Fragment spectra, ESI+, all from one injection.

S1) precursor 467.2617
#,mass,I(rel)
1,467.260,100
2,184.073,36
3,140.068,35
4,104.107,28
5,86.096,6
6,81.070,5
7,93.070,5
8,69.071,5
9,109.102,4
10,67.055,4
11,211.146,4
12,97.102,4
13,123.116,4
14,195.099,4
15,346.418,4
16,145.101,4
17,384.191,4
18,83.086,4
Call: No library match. No formula scored well. Low-mass fragments fit 145.101 C11H13+, 123.116 C9H15+, 109.102 C8H13+, 104.107 C5H14NO+, 97.102 C7H13+, 93.070 C7H9+, 86.096 C5H12N+, 83.086 C6H11+, 81.070 C6H9+, 69.071 C5H9+, 67.055 C5H7+. Possible markers: 104.107 (choline). Eluted at 5.4 min.

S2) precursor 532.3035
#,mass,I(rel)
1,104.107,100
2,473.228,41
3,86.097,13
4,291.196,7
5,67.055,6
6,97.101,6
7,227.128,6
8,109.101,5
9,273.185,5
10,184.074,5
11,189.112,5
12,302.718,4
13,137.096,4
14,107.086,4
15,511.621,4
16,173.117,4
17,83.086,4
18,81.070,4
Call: Ion C24H48NNaO8P+, likely [M+Na]+ of C24H48NO8P; structure open. Class: Glycerophospholipids. Eluted at 5.4 min.
Fragment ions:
  67.055 = C5H7+
  86.097 = C5H12N+
  97.101 = C7H13+
  104.107 = C5H14NO+
  109.101 = C8H13+
  189.112 = C9H17O4+
  227.128 = C12H19O4+
  273.185 = C18H25O2+
  291.196 = C18H27O3+
  473.228 = C21H39NaO8P+ (C3H9N lost)

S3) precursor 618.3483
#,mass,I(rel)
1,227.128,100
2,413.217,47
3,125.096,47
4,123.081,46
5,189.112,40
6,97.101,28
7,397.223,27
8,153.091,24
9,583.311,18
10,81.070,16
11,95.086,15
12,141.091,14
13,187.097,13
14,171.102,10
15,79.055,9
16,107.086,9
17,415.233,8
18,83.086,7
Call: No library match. Candidate ion formulas, none certain: C30H52NO12+ (97% of fragment height). If C30H52NO12+: assigned ions: 583.311 C30H47O11+, 415.233 C21H35O8+, 413.217 C21H33O8+, 397.223 C21H33O7+, 227.128 C12H19O4+, 189.112 C9H17O4+, 187.097 C9H15O4+, 171.102 C9H15O3+, 153.091 C9H13O2+, 141.091 C8H13O2+, 125.096 C8H13O+, 123.081 C8H11O+, 107.086 C8H11+, 97.101 C7H13+, 95.086 C7H11+, 83.086 C6H11+, 81.070 C6H9+, 79.055 C6H7+. Mass differences fit H2O + NH3 to 583.311. Eluted at 5.4 min.

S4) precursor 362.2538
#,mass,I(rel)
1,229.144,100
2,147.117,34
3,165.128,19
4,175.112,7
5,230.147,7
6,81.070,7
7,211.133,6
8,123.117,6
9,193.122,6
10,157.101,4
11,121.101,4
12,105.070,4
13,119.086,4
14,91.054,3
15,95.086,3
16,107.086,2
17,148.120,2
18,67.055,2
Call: Ion C18H36NO6+, likely [M+NH4]+ of C18H32O6; structure open. Eluted at 5.4 min.
Fragment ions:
  81.070 = C6H9+
  123.117 = C9H15+
  147.117 = C11H15+
  157.101 = C12H13+
  165.128 = C11H17O+
  175.112 = C12H15O+
  193.122 = C12H17O2+
  229.144 = C12H21O4+

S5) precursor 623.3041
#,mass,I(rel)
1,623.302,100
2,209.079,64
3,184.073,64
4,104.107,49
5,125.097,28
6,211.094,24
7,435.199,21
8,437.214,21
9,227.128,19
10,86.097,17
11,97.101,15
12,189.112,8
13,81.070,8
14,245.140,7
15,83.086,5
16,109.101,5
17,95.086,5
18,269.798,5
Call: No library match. No formula scored well. Low-mass fragments fit 125.097 C8H13O+, 109.101 C8H13+, 104.107 C5H14NO+, 97.101 C7H13+, 95.086 C7H11+, 86.097 C5H12N+, 83.086 C6H11+, 81.070 C6H9+. Possible markers: 104.107 (choline). Eluted at 5.4 min.

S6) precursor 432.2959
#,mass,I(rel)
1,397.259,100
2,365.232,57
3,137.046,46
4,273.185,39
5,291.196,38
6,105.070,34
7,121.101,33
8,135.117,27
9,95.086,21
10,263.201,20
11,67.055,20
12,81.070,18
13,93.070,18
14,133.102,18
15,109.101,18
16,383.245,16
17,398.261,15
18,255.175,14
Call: Best ion formula, uncertain: C22H42NO7+. This spectrum alone may not be enough to confirm it. Eluted at 5.4 min.
Fragment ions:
  67.055 = C5H7+
  81.070 = C6H9+
  93.070 = C7H9+
  95.086 = C7H11+
  105.070 = C8H9+
  109.101 = C8H13+
  121.101 = C9H13+
  133.102 = C10H13+
  135.117 = C10H15+
  365.232 = C21H33O5+ (CH9NO2 lost)
  383.245 = C21H35O6+ (CH7NO lost)
  397.259 = C22H37O6+ (H2O + NH3 lost)

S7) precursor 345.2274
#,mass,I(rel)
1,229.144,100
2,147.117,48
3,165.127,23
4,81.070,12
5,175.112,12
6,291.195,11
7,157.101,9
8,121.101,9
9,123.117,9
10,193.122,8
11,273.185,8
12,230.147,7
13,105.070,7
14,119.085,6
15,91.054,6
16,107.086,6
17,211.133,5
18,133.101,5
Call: Best ion formula, uncertain: C18H33O6+. Eluted at 5.4 min.
Fragment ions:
  81.070 = C6H9+
  91.054 = C7H7+
  105.070 = C8H9+
  107.086 = C8H11+
  119.085 = C9H11+
  121.101 = C9H13+
  123.117 = C9H15+
  133.101 = C10H13+
  147.117 = C11H15+
  157.101 = C12H13+
  165.127 = C11H17O+
  175.112 = C12H15O+
  211.133 = C12H19O3+
  229.144 = C12H21O4+
  273.185 = C18H25O2+ (H8O4 lost)
  291.195 = C18H27O3+ (3 H2O lost)

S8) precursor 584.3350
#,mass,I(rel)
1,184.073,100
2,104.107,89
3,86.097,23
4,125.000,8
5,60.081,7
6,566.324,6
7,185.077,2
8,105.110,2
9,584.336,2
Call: Tentatively the lipid LPC 22:6;O (C30H50NO8P, [M+H]+). Eluted at 5.5 min.
Fragment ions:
  60.081 = C3H10N+
  86.097 = C5H12N+
  104.107 = C5H14NO+
  125.000 = C2H6O4P+
  184.073 = C5H15NO4P+
  566.324 = C30H49NO7P+ (H2O lost)
  584.336 = C30H51NO8P+ (precursor)

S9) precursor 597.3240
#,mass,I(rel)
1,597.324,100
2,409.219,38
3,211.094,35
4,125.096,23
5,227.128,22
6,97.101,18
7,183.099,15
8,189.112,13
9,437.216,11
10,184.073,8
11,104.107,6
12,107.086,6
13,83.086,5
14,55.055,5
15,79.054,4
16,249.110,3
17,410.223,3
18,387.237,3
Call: Best ion formula, uncertain: C29H50NaO11+. Eluted at 5.5 min.
Fragment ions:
  55.055 = C4H7+
  79.054 = C6H7+
  83.086 = C6H11+
  97.101 = C7H13+
  107.086 = C8H11+
  125.096 = C8H13O+
  183.099 = C8H16NaO3+
  184.073 = C9H12O4+•
  189.112 = C9H17O4+
  211.094 = C9H16NaO4+
  227.128 = C12H19O4+
  249.110 = C12H18NaO4+
  409.219 = C20H34NaO7+
  437.216 = C21H34NaO8+
  597.324 = C29H50NaO11+ (precursor)

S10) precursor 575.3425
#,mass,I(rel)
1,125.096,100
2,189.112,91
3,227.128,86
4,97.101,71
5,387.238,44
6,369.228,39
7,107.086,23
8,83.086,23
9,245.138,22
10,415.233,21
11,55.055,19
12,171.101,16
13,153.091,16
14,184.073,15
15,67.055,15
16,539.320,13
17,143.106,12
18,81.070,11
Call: Best ion formula, uncertain: C29H51O11+. Eluted at 5.5 min.
Fragment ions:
  55.055 = C4H7+
  67.055 = C5H7+
  81.070 = C6H9+
  83.086 = C6H11+
  97.101 = C7H13+
  107.086 = C8H11+
  125.096 = C8H13O+
  143.106 = C8H15O2+
  153.091 = C9H13O2+
  171.101 = C9H15O3+
  184.073 = C9H12O4+•
  189.112 = C9H17O4+
  227.128 = C12H19O4+
  245.138 = C12H21O5+
  369.228 = C20H33O6+
  387.238 = C20H35O7+
  415.233 = C21H35O8+
  539.320 = C29H47O9+ (2 H2O lost)

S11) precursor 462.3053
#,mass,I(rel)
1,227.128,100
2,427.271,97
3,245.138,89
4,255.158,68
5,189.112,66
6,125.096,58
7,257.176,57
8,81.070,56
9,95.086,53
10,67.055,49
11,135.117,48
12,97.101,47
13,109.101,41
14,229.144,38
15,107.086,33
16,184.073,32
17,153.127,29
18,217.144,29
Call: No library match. Candidate ion formulas, none certain: C23H44NO8+ (100% of fragment height). If C23H44NO8+: peaks explained: 427.271 C23H39O7+, 257.176 C14H25O4+, 255.158 C14H23O4+, 245.138 C12H21O5+, 229.144 C12H21O4+, 227.128 C12H19O4+, 217.144 C11H21O4+, 189.112 C9H17O4+, 153.127 C10H17O+, 135.117 C10H15+, 125.096 C8H13O+, 109.101 C8H13+, 107.086 C8H11+, 97.101 C7H13+, 95.086 C7H11+, 81.070 C6H9+, 67.055 C5H7+. Mass differences fit H2O + NH3 to 427.271. Eluted at 5.5 min.

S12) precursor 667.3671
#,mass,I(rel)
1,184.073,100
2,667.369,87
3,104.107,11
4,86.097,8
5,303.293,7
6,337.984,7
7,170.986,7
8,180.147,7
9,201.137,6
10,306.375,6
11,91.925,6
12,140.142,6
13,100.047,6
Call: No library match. No formula scored well. Low-mass fragments fit 104.107 C5H14NO+, 86.097 C5H12N+. Eluted at 5.5 min.

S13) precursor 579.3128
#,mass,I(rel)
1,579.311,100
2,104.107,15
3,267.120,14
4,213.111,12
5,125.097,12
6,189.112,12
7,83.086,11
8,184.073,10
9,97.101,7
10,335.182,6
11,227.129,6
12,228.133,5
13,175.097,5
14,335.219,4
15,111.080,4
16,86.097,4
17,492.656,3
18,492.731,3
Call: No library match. No formula scored well. Low-mass fragments fit 125.097 C8H13O+, 104.107 C5H14NO+, 97.101 C7H13+, 86.097 C5H12N+, 83.086 C6H11+. Possible markers: 104.107 (choline). Eluted at 5.5 min.

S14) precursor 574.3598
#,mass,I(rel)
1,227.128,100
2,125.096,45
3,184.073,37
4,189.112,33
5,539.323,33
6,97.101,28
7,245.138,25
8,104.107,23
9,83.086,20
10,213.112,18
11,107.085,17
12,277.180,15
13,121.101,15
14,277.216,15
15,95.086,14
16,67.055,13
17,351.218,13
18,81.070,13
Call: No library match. No formula scored well. Mass differences fit H2O + NH3 to 539.323. Low-mass fragments fit 125.096 C8H13O+, 121.101 C9H13+, 107.085 C8H11+, 104.107 C5H14NO+, 97.101 C7H13+, 95.086 C7H11+, 83.086 C6H11+, 81.070 C6H9+, 67.055 C5H7+. Possible markers: 104.107 (choline). Eluted at 5.5 min.

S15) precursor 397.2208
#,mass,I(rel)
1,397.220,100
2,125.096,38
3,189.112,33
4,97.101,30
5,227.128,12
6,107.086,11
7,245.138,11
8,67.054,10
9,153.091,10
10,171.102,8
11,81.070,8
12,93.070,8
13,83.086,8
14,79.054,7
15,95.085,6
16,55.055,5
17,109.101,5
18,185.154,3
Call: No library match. Candidate ion formulas, none certain: C21H33O7+ (95% of fragment height). Low-mass fragments fit 171.102 C9H15O3+, 109.101 C8H13+, 107.086 C8H11+, 97.101 C7H13+, 95.085 C7H11+, 93.070 C7H9+, 83.086 C6H11+, 81.070 C6H9+, 79.054 C6H7+, 67.054 C5H7+, 55.055 C4H7+. Eluted at 5.6 min.

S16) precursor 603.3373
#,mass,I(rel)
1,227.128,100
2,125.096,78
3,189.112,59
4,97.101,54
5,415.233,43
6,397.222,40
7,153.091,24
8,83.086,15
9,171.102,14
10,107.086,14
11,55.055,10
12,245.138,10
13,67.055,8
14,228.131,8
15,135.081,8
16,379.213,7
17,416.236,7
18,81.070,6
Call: Best ion formula, uncertain: C30H51O12+. Eluted at 5.6 min.
Fragment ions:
  55.055 = C4H7+
  67.055 = C5H7+
  81.070 = C6H9+
  83.086 = C6H11+
  97.101 = C7H13+
  107.086 = C8H11+
  125.096 = C8H13O+
  135.081 = C9H11O+
  153.091 = C9H13O2+
  171.102 = C9H15O3+
  189.112 = C9H17O4+
  227.128 = C12H19O4+
  245.138 = C12H21O5+
  379.213 = C21H31O6+
  397.222 = C21H33O7+
  415.233 = C21H35O8+

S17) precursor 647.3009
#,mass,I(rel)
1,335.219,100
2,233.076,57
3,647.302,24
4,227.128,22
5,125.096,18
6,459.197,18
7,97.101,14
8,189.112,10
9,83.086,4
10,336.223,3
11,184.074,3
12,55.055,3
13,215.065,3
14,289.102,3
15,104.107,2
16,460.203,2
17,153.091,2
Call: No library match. Candidate ion formulas, none certain: C29H47N2O14+ (92% of fragment height). Low-mass fragments fit 97.101 C7H13+. Eluted at 5.6 min.

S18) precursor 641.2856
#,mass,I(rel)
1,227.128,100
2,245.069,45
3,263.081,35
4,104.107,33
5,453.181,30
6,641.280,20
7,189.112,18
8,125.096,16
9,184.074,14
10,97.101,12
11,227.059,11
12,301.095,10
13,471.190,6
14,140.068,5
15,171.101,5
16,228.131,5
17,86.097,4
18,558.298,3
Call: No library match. Candidate ion formulas, none certain: C37H41N2O8+ (85% of fragment height). Low-mass fragments fit 104.107 C5H14NO+, 97.101 C7H13+. Possible markers: 104.107 (choline). Eluted at 5.6 min.

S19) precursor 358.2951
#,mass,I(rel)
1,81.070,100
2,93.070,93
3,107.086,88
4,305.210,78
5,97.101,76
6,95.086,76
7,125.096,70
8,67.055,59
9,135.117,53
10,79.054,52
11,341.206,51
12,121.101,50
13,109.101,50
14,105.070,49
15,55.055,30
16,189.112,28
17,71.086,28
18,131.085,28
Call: Ion C20H40NO4+, likely [M+NH4]+ of C20H36O4; structure open. Eluted at 5.6 min.
Fragment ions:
  55.055 = C4H7+
  67.055 = C5H7+
  71.086 = C5H11+
  79.054 = C6H7+
  81.070 = C6H9+
  93.070 = C7H9+
  95.086 = C7H11+
  97.101 = C7H13+
  105.070 = C8H9+
  107.086 = C8H11+
  109.101 = C8H13+
  121.101 = C9H13+
  125.096 = C8H13O+
  131.085 = C10H11+
  135.117 = C10H15+
  189.112 = C9H17O4+

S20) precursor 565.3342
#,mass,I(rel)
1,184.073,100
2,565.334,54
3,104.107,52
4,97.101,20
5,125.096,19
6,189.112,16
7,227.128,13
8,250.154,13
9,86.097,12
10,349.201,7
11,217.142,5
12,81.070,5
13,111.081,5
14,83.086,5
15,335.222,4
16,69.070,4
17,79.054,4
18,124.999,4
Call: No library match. No formula scored well. Low-mass fragments fit 104.107 C5H14NO+, 97.101 C7H13+, 86.097 C5H12N+. Possible markers: 104.107 (choline). Eluted at 5.6 min.

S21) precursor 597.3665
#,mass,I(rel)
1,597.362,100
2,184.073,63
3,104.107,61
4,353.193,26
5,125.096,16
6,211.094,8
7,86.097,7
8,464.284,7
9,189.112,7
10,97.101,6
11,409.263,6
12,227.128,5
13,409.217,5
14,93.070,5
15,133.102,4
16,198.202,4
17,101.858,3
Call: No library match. No formula scored well. Low-mass fragments fit 133.102 C10H13+, 104.107 C5H14NO+, 97.101 C7H13+, 93.070 C7H9+, 86.097 C5H12N+. Possible markers: 104.107 (choline). Eluted at 5.6 min.

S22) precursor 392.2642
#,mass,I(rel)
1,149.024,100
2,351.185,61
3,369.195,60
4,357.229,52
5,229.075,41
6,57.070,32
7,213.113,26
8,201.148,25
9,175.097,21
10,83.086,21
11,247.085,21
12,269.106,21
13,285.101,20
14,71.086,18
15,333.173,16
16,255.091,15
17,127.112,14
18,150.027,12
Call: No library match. No formula scored well. Mass differences fit H2O + NH3 to 357.229. Low-mass fragments fit 83.086 C6H11+, 71.086 C5H11+, 57.070 C4H9+. Eluted at 5.6 min.

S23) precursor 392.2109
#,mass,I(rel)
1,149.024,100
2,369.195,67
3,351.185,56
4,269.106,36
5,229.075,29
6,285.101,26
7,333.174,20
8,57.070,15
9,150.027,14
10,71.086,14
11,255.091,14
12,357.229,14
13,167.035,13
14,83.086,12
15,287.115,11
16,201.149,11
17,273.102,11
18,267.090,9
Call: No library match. No formula scored well. Low-mass fragments fit 83.086 C6H11+, 71.086 C5H11+, 57.070 C4H9+. Eluted at 5.7 min.

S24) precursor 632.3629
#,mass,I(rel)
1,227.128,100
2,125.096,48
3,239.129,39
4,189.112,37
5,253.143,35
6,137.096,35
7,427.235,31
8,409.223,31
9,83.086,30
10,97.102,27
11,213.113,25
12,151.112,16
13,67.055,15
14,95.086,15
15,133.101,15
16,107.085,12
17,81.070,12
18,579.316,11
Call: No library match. Candidate ion formulas, none certain: C31H54NO12+ (100% of fragment height). If C31H54NO12+: peaks explained: 579.316 C31H47O10+, 427.235 C22H35O8+, 409.223 C22H33O7+, 253.143 C14H21O4+, 239.129 C13H19O4+, 227.128 C12H19O4+, 213.113 C11H17O4+, 189.112 C9H17O4+, 151.112 C10H15O+, 137.096 C9H13O+, 133.101 C10H13+, 125.096 C8H13O+, 107.085 C8H11+, 97.102 C7H13+, 95.086 C7H11+, 83.086 C6H11+, 81.070 C6H9+, 67.055 C5H7+. Eluted at 5.7 min.

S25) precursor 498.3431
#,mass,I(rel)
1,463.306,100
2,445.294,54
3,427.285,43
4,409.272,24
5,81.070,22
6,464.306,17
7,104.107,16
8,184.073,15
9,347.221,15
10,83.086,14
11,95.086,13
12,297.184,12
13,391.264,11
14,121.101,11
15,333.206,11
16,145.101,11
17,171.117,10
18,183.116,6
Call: Ion C27H48NO7+, likely [M+NH4]+ of C27H44O7; structure open. Eluted at 5.7 min.
Structure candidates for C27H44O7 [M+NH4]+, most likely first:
  0.18 25S-Inokosterone, CC(CO)CCC(O)C(C)(O)C1CCC2(O)C3=CC(=O)C4CC(O)C(O)CC4(C)C3CCC12C
  0.11 Ecdysterone, CC(C)(O)CCC(O)C(C)(O)C1CCC2(O)C3=CC(=O)C4CC(O)C(O)CC4(C)C3CCC12C
  0.06 CC(O)(CC(O)C(C)(C)O)CC1CCC2(O)C3=CC(=O)C4CC(O)C(O)CC4(C)C3CCC12C
  0.05 Pterosterone, CC(C)C(O)CC(O)C(C)(O)C1CCC2(O)C3=CC(=O)C4CC(O)C(O)CC4(C)C3CCC12C
  0.04 22-deoxy-20,21-dihydroxyecdysone, CC(C)(O)CCCC(O)(CO)C1CCC2(O)C3=CC(=O)C4CC(O)C(O)CC4(C)C3CCC12C
  0.56 something else
Fragment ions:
  81.070 = C6H9+
  83.086 = C6H11+
  95.086 = C7H11+
  121.101 = C9H13+
  145.101 = C11H13+
  171.117 = C13H15+
  183.116 = C14H15+
  184.073 = C9H12O4+•
  409.272 = C27H37O3+ (H11NO4 lost)
  427.285 = C27H39O4+ (H9NO3 lost)
  445.294 = C27H41O5+ (2 H2O + NH3 lost)
  463.306 = C27H43O6+ (H2O + NH3 lost)
